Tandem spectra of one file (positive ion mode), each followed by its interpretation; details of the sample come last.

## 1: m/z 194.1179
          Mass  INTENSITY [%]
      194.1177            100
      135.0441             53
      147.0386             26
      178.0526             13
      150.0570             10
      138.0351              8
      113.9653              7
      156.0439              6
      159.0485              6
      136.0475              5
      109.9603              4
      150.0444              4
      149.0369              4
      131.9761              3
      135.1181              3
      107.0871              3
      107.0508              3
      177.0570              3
Tentative composition C11H16NO2+. It comes off at 287 s.

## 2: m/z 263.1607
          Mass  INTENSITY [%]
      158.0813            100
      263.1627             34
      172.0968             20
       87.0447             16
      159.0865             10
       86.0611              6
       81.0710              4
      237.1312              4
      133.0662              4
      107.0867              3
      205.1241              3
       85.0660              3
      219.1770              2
Tentative composition C11H23N2O5+. Another ion of the same compound would help confirm this. Confidence 0.51. It comes off at 282 s.
Peaks: 86.0611: C4H8NO+ | 87.0447: C4H7O2+ | 158.0813: C7H12NO3+ | 172.0968: C8H14NO3+ | 263.1627: precursor

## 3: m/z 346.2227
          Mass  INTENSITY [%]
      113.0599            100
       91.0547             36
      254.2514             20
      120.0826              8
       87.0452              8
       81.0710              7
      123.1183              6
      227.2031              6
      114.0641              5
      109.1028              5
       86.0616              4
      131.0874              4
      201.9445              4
C17H32NO6+; most likely C17H28O6 as [M+NH4]+. No structure assigned. Confidence 0.73. It comes off at 278 s.
Peaks: 81.0710: C6H9+ | 87.0452: C4H7O2+ | 91.0547: C7H7+ | 113.0599: C6H9O2+
Candidates for C17H28O6 [M+NH4]+, with the chance of each: C=C(C)C(=O)OCCOCCCCCOCCOC(=O)C(=C)C (in silico) 0.08 | C=C(C)C(=O)OCCOCC(C)(C)COCCOC(=O)C(=C)C 0.03 | something else 0.89

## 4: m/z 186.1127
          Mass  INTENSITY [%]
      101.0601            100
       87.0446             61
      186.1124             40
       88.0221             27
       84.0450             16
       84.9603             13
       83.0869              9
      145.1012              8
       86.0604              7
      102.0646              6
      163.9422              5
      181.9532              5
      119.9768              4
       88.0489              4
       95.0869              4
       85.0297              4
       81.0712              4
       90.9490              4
Tentative composition C9H16NO3+. Confidence 0.78. It comes off at 283 s.
Peaks: 84.0450: C4H6NO+ | 86.0604: C4H8NO+ | 87.0446: C4H7O2+ | 101.0601: C5H9O2+ | 186.1124: precursor

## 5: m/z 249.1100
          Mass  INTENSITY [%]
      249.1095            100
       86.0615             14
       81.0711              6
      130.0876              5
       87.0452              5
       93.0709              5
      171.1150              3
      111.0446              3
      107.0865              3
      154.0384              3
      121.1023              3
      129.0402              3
Tentative composition C12H18NaO4+. This scan alone may not settle the call. It comes off at 289 s.

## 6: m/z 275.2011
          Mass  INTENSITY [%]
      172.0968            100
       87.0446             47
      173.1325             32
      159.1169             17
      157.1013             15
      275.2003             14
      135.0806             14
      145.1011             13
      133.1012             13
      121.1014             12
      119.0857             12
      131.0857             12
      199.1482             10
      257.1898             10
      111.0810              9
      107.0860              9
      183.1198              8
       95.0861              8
C18H27O2+; most likely C18H26O2 as [M+H]+. No structure assigned. Confidence 0.73. It comes off at 285 s.
Peaks: 87.0446: C4H7O2+ | 95.0861: C7H11+ | 107.0860: C8H11+ | 111.0810: C7H11O+ | 119.0857: C9H11+ | 121.1014: C9H13+ | 131.0857: C10H11+ | 133.1012: C10H13+ | 135.0806: C9H11O+ | 145.1011: C11H13+ | 157.1013: C12H13+ | 159.1169: C12H15+ | 173.1325: C13H17+ | 199.1482: C15H19+ | 257.1898: C18H25O+ | 275.2003: precursor

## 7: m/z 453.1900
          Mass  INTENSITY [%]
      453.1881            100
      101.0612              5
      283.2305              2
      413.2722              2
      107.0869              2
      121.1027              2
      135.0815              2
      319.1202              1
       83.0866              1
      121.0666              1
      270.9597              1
Tentative composition C24H30NaO7+. This scan alone may not settle the call. It comes off at 288 s.

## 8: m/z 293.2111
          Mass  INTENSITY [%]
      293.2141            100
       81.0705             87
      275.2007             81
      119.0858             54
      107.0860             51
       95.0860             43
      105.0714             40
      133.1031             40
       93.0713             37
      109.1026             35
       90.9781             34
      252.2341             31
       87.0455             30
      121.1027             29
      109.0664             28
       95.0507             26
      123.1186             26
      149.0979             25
Tentative formulas, best first: C18H29O3+ (32% of fragment height). Under C18H29O3+: assigned ions: 275.2007 C18H27O2+, 119.0858 C9H11+, 107.0860 C8H11+, 95.0860 C7H11+, 81.0705 C6H9+. Precursor loses H2O to 275.2007. It comes off at 286 s.

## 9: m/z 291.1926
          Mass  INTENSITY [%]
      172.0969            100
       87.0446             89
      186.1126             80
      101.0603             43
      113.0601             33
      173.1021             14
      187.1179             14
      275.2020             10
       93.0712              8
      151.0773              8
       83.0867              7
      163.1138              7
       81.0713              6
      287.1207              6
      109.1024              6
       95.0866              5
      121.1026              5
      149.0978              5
Tentative composition C18H27O3+. Some main peaks are unassigned, so the spectrum may be mixed. It comes off at 279 s.

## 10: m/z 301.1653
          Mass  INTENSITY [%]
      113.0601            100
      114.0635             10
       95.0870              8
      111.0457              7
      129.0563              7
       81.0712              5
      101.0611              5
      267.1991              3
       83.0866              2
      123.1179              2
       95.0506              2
Tentative composition C15H25O6+. Another ion of the same compound would help confirm this. Confidence 0.51. It comes off at 283 s.
Peaks: 113.0601: C6H9O2+

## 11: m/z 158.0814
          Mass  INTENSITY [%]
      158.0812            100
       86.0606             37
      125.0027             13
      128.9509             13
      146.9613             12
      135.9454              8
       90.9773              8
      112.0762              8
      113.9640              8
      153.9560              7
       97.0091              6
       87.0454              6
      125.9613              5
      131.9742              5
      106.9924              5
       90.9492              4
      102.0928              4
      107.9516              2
Reads as inorganic or metal-containing ion. This scan alone may not settle the call. Confidence 0.78. It comes off at 279 s.

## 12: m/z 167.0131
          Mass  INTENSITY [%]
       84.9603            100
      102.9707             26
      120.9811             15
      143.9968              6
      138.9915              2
Reads as inorganic or metal-containing ion. Confidence 0.80. It comes off at 286 s.

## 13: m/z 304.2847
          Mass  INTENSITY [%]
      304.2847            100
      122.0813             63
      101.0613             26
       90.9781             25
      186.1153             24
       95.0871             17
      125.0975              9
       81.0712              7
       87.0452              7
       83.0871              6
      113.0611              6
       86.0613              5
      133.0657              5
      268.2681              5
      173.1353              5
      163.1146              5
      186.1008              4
Tentative composition C17H38NO3+. This scan alone may not settle the call. It comes off at 281 s.

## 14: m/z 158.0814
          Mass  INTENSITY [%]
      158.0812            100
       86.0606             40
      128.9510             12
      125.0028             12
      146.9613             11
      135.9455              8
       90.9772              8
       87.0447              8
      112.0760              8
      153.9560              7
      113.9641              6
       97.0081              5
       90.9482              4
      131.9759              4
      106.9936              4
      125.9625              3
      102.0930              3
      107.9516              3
Reads as inorganic or metal-containing ion. This scan alone may not settle the call. Confidence 0.78. It comes off at 285 s.

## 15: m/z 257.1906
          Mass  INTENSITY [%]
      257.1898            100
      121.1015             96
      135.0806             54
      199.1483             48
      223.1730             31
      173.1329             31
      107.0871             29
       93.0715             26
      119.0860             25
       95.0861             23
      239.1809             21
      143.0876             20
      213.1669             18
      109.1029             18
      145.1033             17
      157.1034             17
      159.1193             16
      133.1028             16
Tentative composition C18H25O+. This scan alone may not settle the call. It comes off at 284 s.

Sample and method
Species: Zea mays
Mass spectrometer: Q-Exactive
Method: Q-Exactive LC-MS/MS
Health: infected
Data set: 3D-Maize I
MassIVE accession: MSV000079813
